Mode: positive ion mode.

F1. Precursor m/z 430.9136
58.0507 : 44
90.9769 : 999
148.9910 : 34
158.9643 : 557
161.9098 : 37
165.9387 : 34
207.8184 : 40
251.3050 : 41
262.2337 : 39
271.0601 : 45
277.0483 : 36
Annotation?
Reads as inorganic or metal-containing ion. Retention time: 0.6 min.

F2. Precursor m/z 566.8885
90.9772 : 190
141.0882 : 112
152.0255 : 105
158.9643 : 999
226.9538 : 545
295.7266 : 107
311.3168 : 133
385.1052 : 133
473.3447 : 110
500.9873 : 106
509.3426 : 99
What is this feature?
Reads as inorganic or metal-containing ion. Retention time: 0.6 min.

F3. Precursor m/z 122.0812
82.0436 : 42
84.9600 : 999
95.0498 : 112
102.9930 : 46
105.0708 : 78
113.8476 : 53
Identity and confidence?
Tentative composition C4H12NO3+. Much of the strong signal is not assigned to this ion. Retention time: 0.7 min.

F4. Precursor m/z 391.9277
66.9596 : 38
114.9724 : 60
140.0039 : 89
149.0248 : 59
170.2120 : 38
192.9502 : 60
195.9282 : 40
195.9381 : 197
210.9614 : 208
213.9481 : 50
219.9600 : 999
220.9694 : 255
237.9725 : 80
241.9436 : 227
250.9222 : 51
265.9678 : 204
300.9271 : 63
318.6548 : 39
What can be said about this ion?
Reads as inorganic or metal-containing ion. Retention time: 0.7 min.

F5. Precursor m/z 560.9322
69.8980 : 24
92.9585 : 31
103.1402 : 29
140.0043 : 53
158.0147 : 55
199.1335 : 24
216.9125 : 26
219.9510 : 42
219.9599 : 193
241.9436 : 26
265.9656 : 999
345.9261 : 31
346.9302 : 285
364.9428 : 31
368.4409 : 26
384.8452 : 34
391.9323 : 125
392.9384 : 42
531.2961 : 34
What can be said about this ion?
Reads as inorganic or metal-containing ion. Retention time: 0.7 min.

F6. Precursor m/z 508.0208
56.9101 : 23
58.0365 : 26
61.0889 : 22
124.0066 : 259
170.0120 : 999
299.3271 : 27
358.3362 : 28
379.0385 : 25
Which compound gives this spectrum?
Candidate ion formulas, none certain: C17H18NO13S2+ (68% of fragment height). Retention time: 0.7 min.

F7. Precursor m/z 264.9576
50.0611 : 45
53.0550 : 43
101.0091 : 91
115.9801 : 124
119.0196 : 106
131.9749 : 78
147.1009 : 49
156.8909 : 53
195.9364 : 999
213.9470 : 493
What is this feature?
Reads as inorganic or metal-containing ion. Retention time: 0.7 min.

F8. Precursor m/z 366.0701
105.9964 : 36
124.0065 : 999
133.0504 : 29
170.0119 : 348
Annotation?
Candidate ion formulas, none certain: C11H17N3O9P+ (79% of fragment height). Retention time: 0.7 min.

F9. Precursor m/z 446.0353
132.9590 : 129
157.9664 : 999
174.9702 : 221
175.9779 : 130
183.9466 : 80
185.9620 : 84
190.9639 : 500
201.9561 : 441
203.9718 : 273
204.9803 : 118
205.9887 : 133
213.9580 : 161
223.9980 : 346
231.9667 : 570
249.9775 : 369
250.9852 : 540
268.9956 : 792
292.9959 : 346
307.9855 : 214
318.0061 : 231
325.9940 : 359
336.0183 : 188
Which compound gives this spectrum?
Reads as inorganic or metal-containing ion. Retention time: 0.8 min.

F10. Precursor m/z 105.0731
61.9957 : 48
79.0551 : 51
86.9934 : 219
91.0582 : 999 C4H11S+
95.0501 : 410
103.0549 : 105
What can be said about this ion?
Ion C5H13S+, likely [M+H]+ of C5H12S; structure open. Retention time: 0.8 min.
Candidates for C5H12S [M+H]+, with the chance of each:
- 1-Pentanethiol, CCCCCS: 0.17
- Butyl methyl sulfide, CCCCSC: 0.03
- something else: 0.80

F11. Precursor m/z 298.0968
56.0406 : 31
57.0625 : 34
75.0018 : 29
75.0430 : 30
76.9531 : 27
126.0267 : 29
132.9594 : 141
136.0620 : 999 C5H6N5+
144.9593 : 31
156.1367 : 30
174.9702 : 41
267.0016 : 145
268.0021 : 42
283.0308 : 277
284.0330 : 118
What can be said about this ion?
Tentative composition C11H16N5O3S+. Retention time: 0.8 min.
Candidates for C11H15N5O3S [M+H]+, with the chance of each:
- 5'-methylthioadenosine, CSCC1OC(n2cnc3c(N)ncnc32)C(O)C1O: 0.13
- something else: 0.87

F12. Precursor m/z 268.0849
88.0224 : 999 C3H6NS+
97.0292 : 28
134.0272 : 767 C4H8NO2S+
What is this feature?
Ion C9H18NO6S+, likely [M+H]+ of C9H17NO6S; structure open. Retention time: 0.8 min.
Candidates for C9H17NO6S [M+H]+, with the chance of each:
- S-Ribosyl-homocysteine, NC(CCSCC1OC(O)C(O)C1O)C(=O)O: 0.45
- NC(CCSCC(O)C(O)C(=O)CO)C(=O)O: 0.05
- something else: 0.50

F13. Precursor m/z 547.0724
71.9327 : 32
97.0287 : 959 C5H5O2+
98.0324 : 41
103.0665 : 37
123.0555 : 999 C6H7N2O+
154.1512 : 39
465.8464 : 40
492.4190 : 38
Best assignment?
Tentative composition C16H25N2O15P2+. Retention time: 0.8 min.

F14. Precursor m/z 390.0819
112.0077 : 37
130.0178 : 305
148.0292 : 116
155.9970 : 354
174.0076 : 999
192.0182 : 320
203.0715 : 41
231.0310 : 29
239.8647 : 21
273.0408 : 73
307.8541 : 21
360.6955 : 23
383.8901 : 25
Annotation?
Candidate ion formulas, none certain: C16H16ClF3N3O3+ (83% of fragment height). Retention time: 1.1 min.

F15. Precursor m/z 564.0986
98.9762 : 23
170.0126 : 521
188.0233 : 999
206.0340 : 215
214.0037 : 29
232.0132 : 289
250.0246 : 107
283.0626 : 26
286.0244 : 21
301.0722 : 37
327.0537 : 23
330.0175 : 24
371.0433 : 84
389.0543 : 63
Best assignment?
Candidate ion formulas, none certain: C16H28N3O15P2+ (86% of fragment height). Top candidate: [M+H]+ of C16H27N3O15P2. Under C16H28N3O15P2+: peaks explained: 389.0543 C15H19O8P2+, 232.0132 C4H12NO6P2+, 206.0340 C3H14NO5P2+, 188.0233 C3H12NO4P2+, 170.0126 C3H10NO3P2+. Retention time: 1.3 min.

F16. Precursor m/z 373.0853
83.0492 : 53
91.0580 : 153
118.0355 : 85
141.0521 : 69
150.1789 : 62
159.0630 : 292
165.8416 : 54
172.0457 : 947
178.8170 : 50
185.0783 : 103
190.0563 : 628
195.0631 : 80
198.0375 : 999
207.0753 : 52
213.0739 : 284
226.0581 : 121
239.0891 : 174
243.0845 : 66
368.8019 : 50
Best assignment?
Fragments with one fitting formula: 83.0492 C5H7O+. Candidate ion formulas, none certain: C12H18N2NaO10+ (76% of fragment height). Retention time: 1.3 min.

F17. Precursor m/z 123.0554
80.0502 : 999 C5H6N+
90.9485 : 101
95.0494 : 313
96.0447 : 494 C5H6NO+
103.9630 : 21
105.0036 : 138
105.0454 : 43 C6H5N2+
106.0297 : 22
108.9588 : 32
113.0585 : 22
123.0555 : 671 C6H7N2O+ precursor
What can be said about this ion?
[M+H]+ of C6H6N2O; a weak lead is Nicotinamide, NC(=O)c1cccnc1 or something close to it. Retention time: 1.6 min.
Candidates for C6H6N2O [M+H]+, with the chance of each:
- Nicotinamide, NC(=O)c1cccnc1: 0.39
- Isonicotinamide, NC(=O)c1ccncc1: 0.05
- N-(azepin-2-ylidene)hydroxylamine, ON=c1cccccn1: 0.04
- something else: 0.52

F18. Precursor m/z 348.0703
97.0293 : 106 C5H5O2+
136.0620 : 999 C5H6N5+
137.0461 : 133 C5H5N4O+
What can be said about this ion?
[M+H]+ of C10H14N5O7P; probably adenosine 5'-monophosphate, Nc1ncnc2c1ncn2C1OC(COP(=O)(O)O)C(O)C1O or a near isomer. Retention time: 1.8 min.
Candidates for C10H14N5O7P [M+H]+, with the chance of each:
- adenosine 5'-monophosphate, Nc1ncnc2c1ncn2C1OC(COP(=O)(O)O)C(O)C1O: 0.40
- 3'-AMP, Nc1ncnc2c1ncn2C1OC(CO)C(OP(=O)(O)O)C1O: 0.03
- something else: 0.57

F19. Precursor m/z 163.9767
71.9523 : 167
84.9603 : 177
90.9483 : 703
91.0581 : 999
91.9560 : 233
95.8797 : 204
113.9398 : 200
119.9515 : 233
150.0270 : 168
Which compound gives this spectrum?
Reads as inorganic or metal-containing ion. Retention time: 2.3 min.

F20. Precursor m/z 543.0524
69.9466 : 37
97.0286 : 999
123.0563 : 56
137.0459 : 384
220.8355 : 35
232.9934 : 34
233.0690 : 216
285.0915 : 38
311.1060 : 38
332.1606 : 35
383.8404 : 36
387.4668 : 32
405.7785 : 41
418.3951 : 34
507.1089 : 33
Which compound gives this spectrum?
Fragments with one fitting formula: 137.0459 C5H5N4O+, 97.0286 C5H5O2+. Retention time: 2.3 min.

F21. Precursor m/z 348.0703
50.9367 : 30
67.9938 : 33
97.0290 : 104 C5H5O2+
114.1115 : 27
128.9438 : 30
130.8417 : 32
136.0619 : 999 C5H6N5+
137.0468 : 174
152.0583 : 36
262.2361 : 38
338.2767 : 37
Identity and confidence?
[M+H]+ of C10H14N5O7P; best candidate, uncertain: adenosine 5'-monophosphate, Nc1ncnc2c1ncn2C1OC(COP(=O)(O)O)C(O)C1O. Likely class: Purine nucleotides. Retention time: 2.3 min.
Candidates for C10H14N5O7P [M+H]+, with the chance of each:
- adenosine 5'-monophosphate, Nc1ncnc2c1ncn2C1OC(COP(=O)(O)O)C(O)C1O: 0.53
- 3'-AMP, Nc1ncnc2c1ncn2C1OC(CO)C(OP(=O)(O)O)C1O: 0.03
- something else: 0.44

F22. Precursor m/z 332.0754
81.0342 : 92 C5H5O+
97.0286 : 181 C5H5O2+
123.0555 : 183 C6H7N2O+
136.0619 : 999 C5H6N5+
137.0459 : 356 C5H5N4O+
What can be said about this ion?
[M+H]+ of C10H14N5O6P; a weak lead is Deoxyadenosine monophosphate, Nc1ncnc2c1ncn2C1CC(O)C(COP(=O)(O)O)O1 or something close to it. Retention time: 2.3 min.
Candidates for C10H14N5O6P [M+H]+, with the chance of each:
- Deoxyadenosine monophosphate, Nc1ncnc2c1ncn2C1CC(O)C(COP(=O)(O)O)O1: 0.36
- Nc1ncnc2c1ncn2C1CC(OP(=O)(O)O)C(CO)O1: 0.08
- oxetanocin A 4-(dihydrogen phosphate), Nc1ncnc2c1ncn2C1OC(COP(=O)(O)O)C1CO: 0.08
- Nc1ncnc2c1ncn2C1OC(COP(O)O)C(O)C1O: 0.05
- something else: 0.43

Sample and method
Acquired on: Thermo Fusion
Run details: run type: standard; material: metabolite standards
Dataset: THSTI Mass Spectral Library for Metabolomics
